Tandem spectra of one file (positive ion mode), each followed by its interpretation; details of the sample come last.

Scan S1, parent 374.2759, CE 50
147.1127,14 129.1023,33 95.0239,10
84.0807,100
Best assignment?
Tentative composition C17H36N5O4+. It comes off at 17.2 min.
Peaks: 147.1127 C6H15N2O2+ | 129.1023 C6H13N2O+ | 95.0239 C4H3N2O+ | 84.0807 C5H10N+
Possible structures for C17H35N5O4 [M+H]+ (probability): 0.11 lysylvalyllysine, CC(C)C(NC(=O)C(N)CCCCN)C(=O)NC(CCCCN)C(=O)O | 0.10 valyllysyllysine, CC(C)C(N)C(=O)NC(CCCCN)C(=O)NC(CCCCN)C(=O)O | 0.03 Lys-Lys-Val, CC(C)C(NC(=O)C(CCCCN)NC(=O)C(N)CCCCN)C(=O)O | 0.76 something else

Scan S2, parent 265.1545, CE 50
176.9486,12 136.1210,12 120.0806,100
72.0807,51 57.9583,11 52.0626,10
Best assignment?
Ion C14H21N2O3+, likely [M+H]+ of C14H20N2O3; structure open. Class: Carboxylic acids and derivatives. It comes off at 17.2 min.
Peaks: 120.0806 C8H10N+ | 72.0807 C4H10N+
Possible structures for C14H20N2O3 [M+H]+ (probability): 0.20 Valylphenylalanine, CC(C)C(N)C(=O)NC(Cc1ccccc1)C(=O)O | 0.08 Phenylalanylvaline, CC(C)C(NC(=O)C(N)Cc1ccccc1)C(=O)O | 0.72 something else

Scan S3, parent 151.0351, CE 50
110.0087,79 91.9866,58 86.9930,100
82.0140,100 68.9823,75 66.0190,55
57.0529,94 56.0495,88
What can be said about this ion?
Probably not a sample metabolite as such: magnesium adduct ion, MgC5H7N2O2+. The spectrum may be mixed. It comes off at 17.2 min.

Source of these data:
Source: Escherichia coli
Acquired on: Thermo Orbitrap Exploris 240
This injection: time: 2 h; treatment: untreated growth control; strain: clinical isolate; material: culture supernatant; timepoint: 2h; sample source: E coli bacteria medium supernatant
Dataset: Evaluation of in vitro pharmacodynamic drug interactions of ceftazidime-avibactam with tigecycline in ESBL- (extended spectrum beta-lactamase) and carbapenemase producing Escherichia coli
